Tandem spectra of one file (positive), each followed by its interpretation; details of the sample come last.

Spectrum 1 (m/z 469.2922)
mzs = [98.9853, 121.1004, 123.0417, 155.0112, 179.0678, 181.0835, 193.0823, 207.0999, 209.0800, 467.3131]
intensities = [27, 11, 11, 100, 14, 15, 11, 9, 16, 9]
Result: Likely the lipid LPG O-16:1 (C22H45O8P, [M+H]+). RT = 6.9 min.
Fragment ions: 98.9853 H4O4P+; 155.0112 C3H8O5P+

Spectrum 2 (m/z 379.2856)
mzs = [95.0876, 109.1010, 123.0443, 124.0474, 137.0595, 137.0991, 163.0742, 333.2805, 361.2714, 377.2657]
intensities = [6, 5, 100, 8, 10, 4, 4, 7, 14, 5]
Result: Composition C23H39O4+; not identified further. A better scan would help confirm this. RT = 7.1 min.
Fragment ions: 109.1010 C8H13+; 123.0443 C7H7O2+; 137.0595 C8H9O2+; 333.2805 C22H37O2+ (CH2O2 lost)

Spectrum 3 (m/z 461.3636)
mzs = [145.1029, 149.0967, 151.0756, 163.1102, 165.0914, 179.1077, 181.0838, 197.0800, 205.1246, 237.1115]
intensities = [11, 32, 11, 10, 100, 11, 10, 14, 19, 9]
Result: C29H49O4+; most likely C29H48O4 as [M+H]+. No structure assigned. Class: Prenol lipids. RT = 7.3 min.
Fragment ions: 149.0967 C10H13O+; 151.0756 C9H11O2+; 165.0914 C10H13O2+; 179.1077 C11H15O2+
Chance of each structure for C29H48O4 [M+H]+: 13'-carboxy-alpha-tocopherol, Cc1c(C)c2c(c(C)c1O)CCC(C)(CCCC(C)CCCC(C)CCCC(C)C(=O)O)O2: 30%; not listed: 70%

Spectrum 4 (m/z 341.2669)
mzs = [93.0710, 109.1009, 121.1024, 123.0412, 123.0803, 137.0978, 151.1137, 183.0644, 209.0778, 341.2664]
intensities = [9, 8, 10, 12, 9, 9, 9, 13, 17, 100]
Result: Best ion formula, uncertain: C18H38NaO4+. This ion alone may not settle the call. RT = 7.4 min.
Fragment ions: 93.0710 C7H9+; 109.1009 C8H13+; 121.1024 C9H13+; 123.0803 C8H11O+; 341.2664 C18H38NaO4+ (precursor)

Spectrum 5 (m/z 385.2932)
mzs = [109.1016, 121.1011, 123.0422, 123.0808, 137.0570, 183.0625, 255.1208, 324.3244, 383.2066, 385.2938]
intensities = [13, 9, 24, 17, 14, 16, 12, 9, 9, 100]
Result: Low-mass fragments fit 123.0808 C8H11O+, 121.1011 C9H13+, 109.1016 C8H13+. RT = 7.4 min

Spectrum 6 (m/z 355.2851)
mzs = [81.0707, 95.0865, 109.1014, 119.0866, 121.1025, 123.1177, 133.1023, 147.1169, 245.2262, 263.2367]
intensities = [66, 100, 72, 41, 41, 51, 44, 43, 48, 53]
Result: C21H39O4+; most likely C21H38O4 as [M+H]+. No structure assigned. RT = 7.6 min.
Fragment ions: 81.0707 C6H9+; 95.0865 C7H11+; 109.1014 C8H13+; 119.0866 C9H11+; 121.1025 C9H13+; 123.1177 C9H15+; 133.1023 C10H13+; 147.1169 C11H15+

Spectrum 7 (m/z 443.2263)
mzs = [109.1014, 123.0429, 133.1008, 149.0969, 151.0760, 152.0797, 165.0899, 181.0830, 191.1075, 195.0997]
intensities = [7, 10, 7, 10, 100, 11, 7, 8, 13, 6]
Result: Low-mass fragments fit 149.0969 C10H13O+, 109.1014 C8H13+. RT = 7.7 min

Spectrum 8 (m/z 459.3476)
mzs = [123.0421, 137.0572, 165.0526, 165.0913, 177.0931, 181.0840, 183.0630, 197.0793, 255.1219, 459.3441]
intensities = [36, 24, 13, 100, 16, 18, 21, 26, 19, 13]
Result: Composition C29H47O4+; not identified further. Some main peaks are unassigned, so the spectrum may be mixed. RT = 8.0 min

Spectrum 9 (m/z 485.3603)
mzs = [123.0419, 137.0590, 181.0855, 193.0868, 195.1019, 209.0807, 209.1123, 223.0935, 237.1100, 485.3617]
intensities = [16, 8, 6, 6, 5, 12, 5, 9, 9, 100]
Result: Composition C29H50NaO4+; not identified further. This ion alone may not settle the call. RT = 8.2 min

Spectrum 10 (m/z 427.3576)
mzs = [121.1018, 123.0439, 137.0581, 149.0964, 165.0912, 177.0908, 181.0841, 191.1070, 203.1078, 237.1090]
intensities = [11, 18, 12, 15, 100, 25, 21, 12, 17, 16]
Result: C29H47O2+; most likely C29H46O2 as [M+H]+. No structure assigned. Class: Prenol lipids. RT = 8.2 min.
Fragment ions: 121.1018 C9H13+; 123.0439 C7H7O2+; 149.0964 C10H13O+; 165.0912 C10H13O2+; 177.0908 C11H13O2+; 191.1070 C12H15O2+; 203.1078 C13H15O2+
Chance of each structure for C29H46O2 [M+H]+: CC(C)=CCCC(C)=CCCC(C)CCCC1(C)CCc2c(C)c(O)c(C)c(C)c2O1: 10%; CC(C)=CCCC(C)CCCC(C)=CCCC1(C)CCc2c(C)c(O)c(C)c(C)c2O1 (in silico): 3%; not listed: 87%

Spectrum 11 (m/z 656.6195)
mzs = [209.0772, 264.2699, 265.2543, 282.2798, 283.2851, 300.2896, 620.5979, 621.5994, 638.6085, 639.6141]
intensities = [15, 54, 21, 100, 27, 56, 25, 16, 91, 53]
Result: C40H82NO5+; most likely C40H81NO5 as [M+H]+. No structure assigned. Class: Sphingolipids. A better scan would help confirm this. RT = 8.4 min.
Fragment ions: 264.2699 C18H34N+; 265.2543 C18H33O+; 282.2798 C18H36NO+; 620.5979 C40H78NO3+ (2 H2O lost); 638.6085 C40H80NO4+ (H2O lost)

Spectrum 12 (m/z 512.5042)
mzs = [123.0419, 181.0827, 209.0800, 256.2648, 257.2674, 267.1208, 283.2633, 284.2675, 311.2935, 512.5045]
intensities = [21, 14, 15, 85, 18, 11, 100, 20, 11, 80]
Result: Best ion formula, uncertain: C32H66NO3+. RT = 9.1 min.
Fragment ions: 256.2648 C16H34NO+; 283.2633 C18H35O2+; 512.5045 C32H66NO3+ (precursor)

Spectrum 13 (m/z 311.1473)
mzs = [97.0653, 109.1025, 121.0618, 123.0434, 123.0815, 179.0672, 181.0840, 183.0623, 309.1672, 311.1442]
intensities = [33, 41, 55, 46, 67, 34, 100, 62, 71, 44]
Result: Best ion formula, uncertain: C14H24NaO6+. The call may need more than this one scan. RT = 9.3 min

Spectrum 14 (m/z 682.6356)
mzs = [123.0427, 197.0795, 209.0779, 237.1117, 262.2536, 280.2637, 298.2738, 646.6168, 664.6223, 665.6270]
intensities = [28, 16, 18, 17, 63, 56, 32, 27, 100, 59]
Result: Composition C42H84NO5+; not identified further. RT = 9.5 min

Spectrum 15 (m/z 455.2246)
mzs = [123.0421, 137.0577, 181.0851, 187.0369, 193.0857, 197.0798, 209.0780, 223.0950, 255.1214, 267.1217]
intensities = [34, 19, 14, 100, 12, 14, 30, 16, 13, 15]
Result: C21H36NaO9+; most likely C21H36O9 as [M+Na]+. No structure assigned. RT = 9.9 min.
Fragment ions: 123.0421 C5H8NaO2+; 137.0577 C6H10NaO2+; 181.0851 C8H14NaO3+; 197.0798 C8H14NaO4+; 223.0950 C10H16NaO4+; 255.1214 C11H20NaO5+; 267.1217 C12H20NaO5+

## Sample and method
Species: Mus musculus
Instrument: maXis
Study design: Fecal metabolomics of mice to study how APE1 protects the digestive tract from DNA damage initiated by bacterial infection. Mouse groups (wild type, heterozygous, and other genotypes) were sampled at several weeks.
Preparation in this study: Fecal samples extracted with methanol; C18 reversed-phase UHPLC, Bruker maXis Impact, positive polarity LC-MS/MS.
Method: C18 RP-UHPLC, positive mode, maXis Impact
Material: feces
Extract: methanol
Study: SEED Mouse Fecal
MassIVE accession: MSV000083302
